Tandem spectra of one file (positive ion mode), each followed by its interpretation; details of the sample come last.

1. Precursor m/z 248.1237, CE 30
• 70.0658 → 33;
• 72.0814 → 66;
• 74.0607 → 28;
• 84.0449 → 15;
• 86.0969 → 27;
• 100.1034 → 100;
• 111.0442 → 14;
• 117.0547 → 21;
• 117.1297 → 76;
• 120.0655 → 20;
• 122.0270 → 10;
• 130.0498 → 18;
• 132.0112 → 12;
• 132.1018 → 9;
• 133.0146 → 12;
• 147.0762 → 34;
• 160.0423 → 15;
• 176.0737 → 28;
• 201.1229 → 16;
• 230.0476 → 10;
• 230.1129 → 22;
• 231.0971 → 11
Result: Ion formula probably C9H18N3O5+. This ion alone may not settle the call. The spectrum may be mixed. Eluted at 408 s.
Peak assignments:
- 231.0971: C9H15N2O5+ (loss of NH3)
- 230.1129: C9H16N3O4+ (loss of H2O)
- 147.0762: C5H11N2O3+
- 132.1018: C6H14NO2+
- 130.0498: C5H8NO3+
- 120.0655: C4H10NO3+
- 117.0547: C5H9O3+
- 111.0442: C6H7O2+
- 86.0969: C5H12N+
- 84.0449: C4H6NO+
- 74.0607: C3H8NO+
- 72.0814: C4H10N+
- 70.0658: C4H8N+

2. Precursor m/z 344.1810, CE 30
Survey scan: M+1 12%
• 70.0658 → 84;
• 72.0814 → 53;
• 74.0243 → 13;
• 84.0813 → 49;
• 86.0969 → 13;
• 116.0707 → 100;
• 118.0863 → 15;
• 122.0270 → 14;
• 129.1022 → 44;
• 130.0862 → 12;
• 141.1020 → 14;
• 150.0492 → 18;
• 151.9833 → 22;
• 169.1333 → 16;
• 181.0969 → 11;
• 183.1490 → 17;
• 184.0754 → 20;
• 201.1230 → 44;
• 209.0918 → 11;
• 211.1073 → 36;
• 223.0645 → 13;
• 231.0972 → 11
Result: Ion formula probably C15H26N3O6+. Eluted at 408 s.
Peak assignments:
- 231.0972: C9H15N2O5+
- 211.1073: C10H15N2O3+
- 209.0918: C10H13N2O3+
- 201.1230: C9H17N2O3+
- 184.0754: C12H10NO+
- 183.1490: C10H19N2O+
- 181.0969: C9H13N2O2+
- 169.1333: C9H17N2O+
- 141.1020: C7H13N2O+
- 130.0862: C6H12NO2+
- 129.1022: C6H13N2O+
- 118.0863: C5H12NO2+
- 116.0707: C5H10NO2+
- 86.0969: C5H12N+
- 84.0813: C5H10N+
- 74.0243: C2H4NO2+
- 72.0814: C4H10N+
- 70.0658: C4H8N+
Chance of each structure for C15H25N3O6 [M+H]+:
- 0.14 Asp-Leu-Pro, CC(C)CC(NC(=O)C(N)CC(=O)O)C(=O)N1CCCC1C(=O)O
- 0.11 Leu-Asp-Pro, CC(C)CC(N)C(=O)NC(CC(=O)O)C(=O)N1CCCC1C(=O)O
- 0.07 Asp-Ile-Pro, CCC(C)C(NC(=O)C(N)CC(=O)O)C(=O)N1CCCC1C(=O)O
- 0.07 Glu-Val-Pro, CC(C)C(NC(=O)C(N)CCC(=O)O)C(=O)N1CCCC1C(=O)O
- 0.05 Ile-Asp-Pro, CCC(C)C(N)C(=O)NC(CC(=O)O)C(=O)N1CCCC1C(=O)O
- 0.56 something else

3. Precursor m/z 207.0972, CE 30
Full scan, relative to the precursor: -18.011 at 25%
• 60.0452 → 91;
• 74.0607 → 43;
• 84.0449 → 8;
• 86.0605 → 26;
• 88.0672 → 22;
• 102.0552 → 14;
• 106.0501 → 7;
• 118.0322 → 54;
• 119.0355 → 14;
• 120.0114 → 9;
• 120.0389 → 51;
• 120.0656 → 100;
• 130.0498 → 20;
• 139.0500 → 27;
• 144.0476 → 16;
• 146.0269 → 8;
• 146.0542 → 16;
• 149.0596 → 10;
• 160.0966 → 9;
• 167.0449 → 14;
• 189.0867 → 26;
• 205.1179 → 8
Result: Ion formula probably C7H15N2O5+. Class: Carboxylic acids and derivatives. Eluted at 409 s.
Peak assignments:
- 189.0867: C7H13N2O4+ (loss of H2O)
- 139.0500: C6H7N2O2+ (loss of CH8O3)
- 130.0498: C5H8NO3+ (loss of C2H7NO2)
- 120.0656: C4H10NO3+ (loss of C3H5NO2)
- 106.0501: C3H8NO3+
- 102.0552: C4H8NO2+
- 86.0605: C4H8NO+
- 84.0449: C4H6NO+
- 74.0607: C3H8NO+
- 60.0452: C2H6NO+

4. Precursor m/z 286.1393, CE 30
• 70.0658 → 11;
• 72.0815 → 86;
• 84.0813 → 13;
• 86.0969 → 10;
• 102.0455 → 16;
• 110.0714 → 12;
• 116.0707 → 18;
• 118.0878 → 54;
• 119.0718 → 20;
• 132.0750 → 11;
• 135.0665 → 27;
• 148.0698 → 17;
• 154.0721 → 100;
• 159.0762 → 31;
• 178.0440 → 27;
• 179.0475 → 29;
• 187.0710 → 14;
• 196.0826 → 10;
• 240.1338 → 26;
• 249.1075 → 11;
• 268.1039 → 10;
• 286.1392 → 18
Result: Ion formula probably C12H20N3O5+. The call may need more than this one scan. The spectrum may be mixed. Eluted at 409 s.

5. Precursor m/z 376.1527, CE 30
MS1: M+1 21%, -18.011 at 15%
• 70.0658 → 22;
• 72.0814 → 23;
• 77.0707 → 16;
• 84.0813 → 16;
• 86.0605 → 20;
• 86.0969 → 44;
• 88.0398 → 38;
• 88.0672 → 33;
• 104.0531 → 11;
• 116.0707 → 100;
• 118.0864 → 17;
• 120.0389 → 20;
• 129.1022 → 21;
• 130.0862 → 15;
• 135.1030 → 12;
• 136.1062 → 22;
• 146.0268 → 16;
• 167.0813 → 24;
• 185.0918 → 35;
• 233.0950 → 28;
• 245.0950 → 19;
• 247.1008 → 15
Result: Ion formula probably C15H26N3O6S+. The call may need more than this one scan. Eluted at 409 s.
Peak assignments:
- 247.1008: C11H19O4S+
- 245.0950: C10H17N2O3S+
- 233.0950: C9H17N2O3S+
- 185.0918: C8H13N2O3+
- 167.0813: C8H11N2O2+
- 146.0268: C5H8NO2S+
- 130.0862: C6H12NO2+
- 129.1022: C6H13N2O+
- 118.0864: C5H12NO2+
- 116.0707: C5H10NO2+
- 104.0531: C4H10NS+
- 88.0398: C3H6NO2+
- 86.0969: C5H12N+
- 86.0605: C4H8NO+
- 84.0813: C5H10N+
- 77.0707: C2H9N2O+
- 72.0814: C4H10N+
- 70.0658: C4H8N+
Chance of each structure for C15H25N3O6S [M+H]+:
- 0.08 Glu-Pro-Met, CSCCC(NC(=O)C1CCCN1C(=O)C(N)CCC(=O)O)C(=O)O
- 0.07 Glu-Met-Pro, CSCCC(NC(=O)C(N)CCC(=O)O)C(=O)N1CCCC1C(=O)O
- 0.85 something else

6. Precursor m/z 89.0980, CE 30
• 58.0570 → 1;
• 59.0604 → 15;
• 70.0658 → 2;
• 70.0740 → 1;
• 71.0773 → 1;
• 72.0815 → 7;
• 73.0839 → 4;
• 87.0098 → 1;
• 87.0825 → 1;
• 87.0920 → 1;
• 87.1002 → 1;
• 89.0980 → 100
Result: No annotation. Eluted at 410 s.

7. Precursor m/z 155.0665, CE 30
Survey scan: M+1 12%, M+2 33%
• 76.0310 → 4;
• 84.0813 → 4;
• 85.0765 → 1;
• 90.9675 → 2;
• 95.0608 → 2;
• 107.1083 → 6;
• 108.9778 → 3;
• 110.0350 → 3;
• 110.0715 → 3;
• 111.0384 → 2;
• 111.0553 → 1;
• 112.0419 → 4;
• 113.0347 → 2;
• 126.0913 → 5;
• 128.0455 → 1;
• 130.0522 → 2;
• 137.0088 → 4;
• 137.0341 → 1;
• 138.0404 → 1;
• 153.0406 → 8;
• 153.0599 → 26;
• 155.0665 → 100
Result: Fragments with one fitting formula: 110.0350 C4H4N3O+. Eluted at 411 s.

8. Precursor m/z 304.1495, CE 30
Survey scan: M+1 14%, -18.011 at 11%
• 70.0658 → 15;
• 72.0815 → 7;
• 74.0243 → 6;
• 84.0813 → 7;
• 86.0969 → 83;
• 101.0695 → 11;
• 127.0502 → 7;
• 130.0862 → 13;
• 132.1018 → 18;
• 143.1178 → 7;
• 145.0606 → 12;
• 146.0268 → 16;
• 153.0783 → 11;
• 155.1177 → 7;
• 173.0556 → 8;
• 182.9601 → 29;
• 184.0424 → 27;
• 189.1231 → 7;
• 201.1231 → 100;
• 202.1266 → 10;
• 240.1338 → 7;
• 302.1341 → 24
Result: Ion formula probably C12H22N3O6+. The call may need more than this one scan. Eluted at 412 s.
Peak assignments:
- 240.1338: C11H18N3O3+ (loss of CH2O2 + H2O)
- 201.1231: C9H17N2O3+
- 189.1231: C8H17N2O3+
- 173.0556: C6H9N2O4+
- 155.1177: C8H15N2O+
- 153.0783: C8H11NO2+•
- 145.0606: C5H9N2O3+
- 143.1178: C7H15N2O+
- 132.1018: C6H14NO2+
- 130.0862: C6H12NO2+
- 127.0502: C5H7N2O2+
- 86.0969: C5H12N+
- 84.0813: C5H10N+
- 74.0243: C2H4NO2+
- 72.0815: C4H10N+
- 70.0658: C4H8N+
Chance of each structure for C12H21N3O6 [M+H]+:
- 0.34 Nicotianamine, NC(CCNC(CCN1CCC1C(=O)O)C(=O)O)C(=O)O
- 0.66 something else

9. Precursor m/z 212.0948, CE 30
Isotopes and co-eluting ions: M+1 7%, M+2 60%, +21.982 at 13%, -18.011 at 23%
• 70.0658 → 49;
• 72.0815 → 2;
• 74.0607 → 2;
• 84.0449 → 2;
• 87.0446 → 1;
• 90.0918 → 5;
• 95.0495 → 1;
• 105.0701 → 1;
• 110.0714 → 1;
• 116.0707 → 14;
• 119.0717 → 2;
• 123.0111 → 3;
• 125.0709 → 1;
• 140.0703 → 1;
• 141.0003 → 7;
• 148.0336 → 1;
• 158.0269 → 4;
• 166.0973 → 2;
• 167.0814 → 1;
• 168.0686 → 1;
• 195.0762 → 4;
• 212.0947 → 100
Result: Ion formula probably C7H18NO4S+. Eluted at 413 s.
Peak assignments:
- 212.0947: C7H18NO4S+ (precursor)
- 123.0111: C3H7O3S+ (loss of C4H11NO)
- 116.0707: C5H10NO2+ (loss of C2H8O2S)
- 90.0918: C4H12NO+
- 70.0658: C4H8N+
Chance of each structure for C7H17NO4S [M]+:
- 0.30 C[N+](C)(CCO)CCCS(=O)(=O)[O-]
- 0.70 something else

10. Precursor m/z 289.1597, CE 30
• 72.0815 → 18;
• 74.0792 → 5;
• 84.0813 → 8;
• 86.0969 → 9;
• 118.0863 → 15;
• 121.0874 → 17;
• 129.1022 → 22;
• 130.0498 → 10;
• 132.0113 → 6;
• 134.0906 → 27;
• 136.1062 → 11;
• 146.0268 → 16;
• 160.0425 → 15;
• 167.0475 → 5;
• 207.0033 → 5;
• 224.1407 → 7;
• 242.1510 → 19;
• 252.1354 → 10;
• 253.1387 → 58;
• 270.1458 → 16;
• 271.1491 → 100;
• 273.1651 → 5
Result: Neutral losses: H2O to 271.1491, 2 H2O to 253.1387. Fragments with one fitting formula: 130.0498 C5H8NO3+, 129.1022 C6H13N2O+, 118.0863 C5H12NO2+, 86.0969 C5H12N+, 84.0813 C5H10N+, 72.0815 C4H10N+. Eluted at 415 s.

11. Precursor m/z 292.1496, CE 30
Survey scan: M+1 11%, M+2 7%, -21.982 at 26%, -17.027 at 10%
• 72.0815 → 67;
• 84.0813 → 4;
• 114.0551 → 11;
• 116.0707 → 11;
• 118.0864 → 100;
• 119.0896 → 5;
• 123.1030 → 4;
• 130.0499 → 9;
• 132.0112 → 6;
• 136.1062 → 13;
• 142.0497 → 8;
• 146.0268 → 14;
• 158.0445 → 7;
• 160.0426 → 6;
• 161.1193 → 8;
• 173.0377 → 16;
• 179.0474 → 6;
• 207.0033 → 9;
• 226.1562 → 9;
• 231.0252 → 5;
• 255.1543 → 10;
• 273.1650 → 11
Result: Ranked ion formulas (unconfirmed): C11H22N3O6+ (score 0.33, explains 46%). Fragments with one fitting formula: 142.0497 C6H8NO3+, 130.0499 C5H8NO3+, 118.0864 C5H12NO2+, 116.0707 C5H10NO2+, 114.0551 C5H8NO2+, 72.0815 C4H10N+. Eluted at 416 s.

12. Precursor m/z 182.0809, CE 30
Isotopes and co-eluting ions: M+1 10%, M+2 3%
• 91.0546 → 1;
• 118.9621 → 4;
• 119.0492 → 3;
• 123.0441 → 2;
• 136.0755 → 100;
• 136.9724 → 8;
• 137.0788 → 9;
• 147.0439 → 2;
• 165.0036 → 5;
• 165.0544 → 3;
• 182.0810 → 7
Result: [M+H]+ of C9H11NO3; best candidate, uncertain: Tyrosine, NC(Cc1ccc(O)cc1)C(=O)O. Eluted at 416 s.
Peak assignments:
- 182.0810: C9H12NO3+ (precursor)
- 136.0755: C8H10NO+ (loss of CH2O2)
Chance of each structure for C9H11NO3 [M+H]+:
- 0.50 Tyrosine, NC(Cc1ccc(O)cc1)C(=O)O
- 0.50 something else

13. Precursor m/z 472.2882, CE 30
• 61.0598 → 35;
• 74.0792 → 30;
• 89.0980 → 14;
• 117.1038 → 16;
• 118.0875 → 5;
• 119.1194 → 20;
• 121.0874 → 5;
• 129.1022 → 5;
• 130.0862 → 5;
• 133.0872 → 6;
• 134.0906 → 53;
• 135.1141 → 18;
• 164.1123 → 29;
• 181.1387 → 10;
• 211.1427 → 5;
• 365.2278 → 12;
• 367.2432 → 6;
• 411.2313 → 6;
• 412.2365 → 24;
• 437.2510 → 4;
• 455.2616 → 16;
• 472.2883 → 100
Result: Neutral losses: NH3 to 455.2616. Fragments with one fitting formula: 130.0862 C6H12NO2+, 129.1022 C6H13N2O+. Eluted at 418 s.

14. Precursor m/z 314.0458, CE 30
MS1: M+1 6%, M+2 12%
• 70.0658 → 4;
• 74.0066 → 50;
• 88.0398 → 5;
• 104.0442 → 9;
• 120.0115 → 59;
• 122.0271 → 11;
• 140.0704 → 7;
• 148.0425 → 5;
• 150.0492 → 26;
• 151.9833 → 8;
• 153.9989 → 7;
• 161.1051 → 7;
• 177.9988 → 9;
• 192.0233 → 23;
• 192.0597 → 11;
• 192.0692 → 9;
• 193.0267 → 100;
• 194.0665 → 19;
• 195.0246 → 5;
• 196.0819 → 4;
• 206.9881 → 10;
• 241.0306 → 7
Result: Fragments with one fitting formula: 140.0704 C7H10NO2+, 88.0398 C3H6NO2+. Eluted at 419 s.

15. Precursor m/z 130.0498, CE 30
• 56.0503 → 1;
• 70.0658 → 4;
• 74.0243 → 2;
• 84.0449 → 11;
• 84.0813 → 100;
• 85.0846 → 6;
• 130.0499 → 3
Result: C5H8NO3+; most likely C5H7NO3 as [M+H]+. No structure assigned. Much of the strong signal is not assigned to this ion. The spectrum may be mixed. Eluted at 421 s.

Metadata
Source: Mus musculus gut microbiota
Mass spectrometer: Thermo Q Exactive Orbitrap
Method: HILIC positive mode
Time: 24 h
Material: culture medium of fecal microbiota
Dose: 4 g/L
Treatment: 13C-inulin
Sample: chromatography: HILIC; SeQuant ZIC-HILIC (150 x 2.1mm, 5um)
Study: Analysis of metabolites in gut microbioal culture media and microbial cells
